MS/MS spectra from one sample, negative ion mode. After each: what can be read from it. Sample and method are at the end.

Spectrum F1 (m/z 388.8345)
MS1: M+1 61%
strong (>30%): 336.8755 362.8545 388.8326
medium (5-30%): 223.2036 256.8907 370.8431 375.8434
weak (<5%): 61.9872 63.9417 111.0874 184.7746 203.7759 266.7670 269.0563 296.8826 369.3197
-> Likely inorganic or metal-containing ion. tR 19.8 min. Energy setting: 35.

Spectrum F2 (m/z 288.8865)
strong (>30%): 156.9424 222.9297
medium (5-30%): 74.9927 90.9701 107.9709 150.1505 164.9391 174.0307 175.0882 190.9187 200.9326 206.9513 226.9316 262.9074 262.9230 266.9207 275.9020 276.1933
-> Likely inorganic or metal-containing ion. tR 20.3 min. Energy setting: 35.

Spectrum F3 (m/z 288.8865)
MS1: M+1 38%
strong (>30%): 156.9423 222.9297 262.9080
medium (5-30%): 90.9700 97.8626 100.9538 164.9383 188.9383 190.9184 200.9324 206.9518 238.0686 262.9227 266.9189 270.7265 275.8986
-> Likely inorganic or metal-containing ion. tR 19.3 min. Energy setting: 35.

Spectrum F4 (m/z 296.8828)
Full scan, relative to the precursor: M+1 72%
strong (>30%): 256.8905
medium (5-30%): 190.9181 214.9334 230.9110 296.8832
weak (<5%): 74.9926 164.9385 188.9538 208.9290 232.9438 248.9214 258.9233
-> Likely inorganic or metal-containing ion. tR 19.5 min. Energy setting: 35.

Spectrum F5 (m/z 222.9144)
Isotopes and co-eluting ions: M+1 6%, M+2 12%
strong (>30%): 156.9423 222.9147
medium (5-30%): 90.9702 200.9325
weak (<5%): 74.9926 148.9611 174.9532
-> Likely inorganic or metal-containing ion. tR 20.1 min. Energy setting: 35.

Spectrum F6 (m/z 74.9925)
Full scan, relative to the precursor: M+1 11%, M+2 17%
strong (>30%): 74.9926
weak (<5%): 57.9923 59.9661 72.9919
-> Likely inorganic or metal-containing ion. This scan alone may not settle the call. tR 20.7 min. Energy setting: 35.

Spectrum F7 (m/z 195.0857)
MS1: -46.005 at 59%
strong (>30%): 178.0591 [C6H9N3NaO2-]
medium (5-30%): 148.0482 [C5H7N3NaO-] 154.9589 168.9314
weak (<5%): 74.9925 82.0398 108.0555 154.9123 176.9283 195.0860 [C6H12N4NaO2- (precursor)]
-> Tentative composition C6H12N4NaO2-. Another ion of the same compound would help confirm this. tR 19.4 min. Energy setting: 35.

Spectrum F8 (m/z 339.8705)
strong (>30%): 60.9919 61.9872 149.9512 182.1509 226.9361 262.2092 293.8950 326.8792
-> Likely inorganic or metal-containing ion. tR 20.7 min. Energy setting: 35.

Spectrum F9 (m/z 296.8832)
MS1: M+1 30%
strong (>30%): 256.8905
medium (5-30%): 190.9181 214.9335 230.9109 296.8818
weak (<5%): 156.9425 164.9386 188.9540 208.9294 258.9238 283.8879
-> Likely inorganic or metal-containing ion. tR 20.9 min. Energy setting: 35.

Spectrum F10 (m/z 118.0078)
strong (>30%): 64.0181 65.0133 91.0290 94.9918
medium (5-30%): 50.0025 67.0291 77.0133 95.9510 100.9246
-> No formula scored well. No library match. tR 20.1 min. Energy setting: 35.

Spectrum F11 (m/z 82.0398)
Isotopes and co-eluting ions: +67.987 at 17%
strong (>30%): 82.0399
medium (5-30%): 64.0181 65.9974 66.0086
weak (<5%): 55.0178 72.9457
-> Low-mass fragments fit 55.0178 C3H3O-. No formula scored well. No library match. tR 20.1 min. Energy setting: 35.

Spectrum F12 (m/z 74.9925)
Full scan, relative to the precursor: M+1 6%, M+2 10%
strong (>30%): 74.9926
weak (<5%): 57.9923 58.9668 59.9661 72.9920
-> Likely inorganic or metal-containing ion. This scan alone may not settle the call. tR 21.0 min. Energy setting: 35.

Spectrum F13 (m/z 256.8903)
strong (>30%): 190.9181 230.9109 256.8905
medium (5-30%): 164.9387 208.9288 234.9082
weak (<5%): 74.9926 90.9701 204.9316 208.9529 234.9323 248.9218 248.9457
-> Likely inorganic or metal-containing ion. tR 20.6 min. Energy setting: 35.

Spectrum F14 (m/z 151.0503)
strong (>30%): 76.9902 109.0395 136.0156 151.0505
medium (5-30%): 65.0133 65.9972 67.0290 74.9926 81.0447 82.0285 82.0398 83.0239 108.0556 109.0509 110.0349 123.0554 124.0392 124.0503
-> Losses from the precursor: C2H2O to 109.0395. Low-mass fragments fit 124.0392 C6H6NO2-, 123.0554 C6H7N2O-, 110.0349 C4H4N3O-, 109.0509 C4H5N4-, 109.0395 C5H5N2O-, 83.0239 C3H3N2O-, 82.0398 C3H4N3-, 82.0285 C4H4NO-, 81.0447 C4H5N2-, 67.0290 C3H3N2-. No formula scored well. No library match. The spectrum may be mixed. tR 20.3 min. Energy setting: 35.

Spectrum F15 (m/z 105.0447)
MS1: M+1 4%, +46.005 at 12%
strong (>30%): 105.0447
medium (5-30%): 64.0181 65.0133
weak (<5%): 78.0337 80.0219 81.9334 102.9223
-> Low-mass fragments fit 78.0337 C5H4N-, 64.0181 C4H2N-. No formula scored well. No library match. tR 19.6 min. Energy setting: 35.

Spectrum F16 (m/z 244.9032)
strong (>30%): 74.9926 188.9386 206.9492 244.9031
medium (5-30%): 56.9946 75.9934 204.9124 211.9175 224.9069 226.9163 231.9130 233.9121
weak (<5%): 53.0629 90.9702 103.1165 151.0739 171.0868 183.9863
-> Likely inorganic or metal-containing ion. tR 20.8 min. Energy setting: 35.

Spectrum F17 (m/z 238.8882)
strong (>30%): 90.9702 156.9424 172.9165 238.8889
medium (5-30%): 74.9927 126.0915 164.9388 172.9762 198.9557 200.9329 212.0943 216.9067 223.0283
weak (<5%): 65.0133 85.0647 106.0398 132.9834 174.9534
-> Likely inorganic or metal-containing ion. tR 19.4 min. Energy setting: 35.

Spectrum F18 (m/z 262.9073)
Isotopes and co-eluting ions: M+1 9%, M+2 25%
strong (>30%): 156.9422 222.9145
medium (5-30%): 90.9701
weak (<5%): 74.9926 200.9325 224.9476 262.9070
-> Likely inorganic or metal-containing ion. tR 20.5 min. Energy setting: 35.

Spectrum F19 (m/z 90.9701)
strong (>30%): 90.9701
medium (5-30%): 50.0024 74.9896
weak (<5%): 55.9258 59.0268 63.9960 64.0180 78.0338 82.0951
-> No formula scored well. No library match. tR 19.3 min. Energy setting: 35.

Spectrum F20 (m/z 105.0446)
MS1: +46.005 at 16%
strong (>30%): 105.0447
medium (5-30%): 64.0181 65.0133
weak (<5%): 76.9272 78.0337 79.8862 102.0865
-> Losses from the precursor: HCN to 78.0337. Low-mass fragments fit 78.0337 C5H4N-, 64.0181 C4H2N-. No formula scored well. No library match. tR 20.9 min. Energy setting: 35.

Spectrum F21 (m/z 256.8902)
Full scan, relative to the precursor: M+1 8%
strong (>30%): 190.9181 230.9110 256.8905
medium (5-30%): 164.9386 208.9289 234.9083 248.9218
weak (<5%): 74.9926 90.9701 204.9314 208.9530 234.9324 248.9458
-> Likely inorganic or metal-containing ion. tR 20.2 min. Energy setting: 35.

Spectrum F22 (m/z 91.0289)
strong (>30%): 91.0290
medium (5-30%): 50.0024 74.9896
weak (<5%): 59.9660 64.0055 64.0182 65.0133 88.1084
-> Low-mass fragments fit 64.0182 C4H2N-. No formula scored well. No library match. The spectrum may be mixed. tR 19.7 min. Energy setting: 35.

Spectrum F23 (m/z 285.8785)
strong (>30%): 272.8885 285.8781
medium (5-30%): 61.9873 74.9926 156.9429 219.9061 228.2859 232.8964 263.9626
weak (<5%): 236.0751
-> Likely inorganic or metal-containing ion. tR 20.3 min. Energy setting: 35.

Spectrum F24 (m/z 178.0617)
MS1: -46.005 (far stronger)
strong (>30%): 56.9947 65.0134 [C3HN2-] 65.9974 [C3NO-] 67.0291 [C3H3N2-] 68.0130 [C3H2NO-] 81.0446 [C4H5N2-] 82.0285 [C4H4NO-] 82.0398 [C3H4N3-] 106.0397 [C5H4N3-] 109.0395 [C5H5N2O-] 119.0240 121.0397 [C6H5N2O-] 135.0553 [C7H7N2O-] 136.0507 [C6H6N3O-] 137.0347 [C6H5N2O2-] 137.9401 151.0504 [C7H7N2O2-] 178.0616 [C8H8N3O2- (precursor)]
-> Tentative composition C8H8N3O2-. tR 21.1 min. Energy setting: 35.

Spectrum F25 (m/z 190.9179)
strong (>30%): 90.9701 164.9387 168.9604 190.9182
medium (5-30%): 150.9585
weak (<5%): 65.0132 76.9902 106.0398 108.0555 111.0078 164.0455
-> Likely inorganic or metal-containing ion. tR 20.0 min. Energy setting: 35.

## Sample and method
Instrument: Q Exactive
Preparation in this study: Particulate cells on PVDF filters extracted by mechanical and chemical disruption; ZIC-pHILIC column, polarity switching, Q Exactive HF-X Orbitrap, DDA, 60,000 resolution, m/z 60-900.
Treatment: 13C7,15N-labelled homarine
Material: marine particulate matter on filter
Latitude and longitude as deposited: 48.15 N, 123.01 W
Method: HILIC negative mode DDA
Time: 24 hours
Setting: Puget Sound seawater, 8 m depth, summer
Dose: 90 nM
Title: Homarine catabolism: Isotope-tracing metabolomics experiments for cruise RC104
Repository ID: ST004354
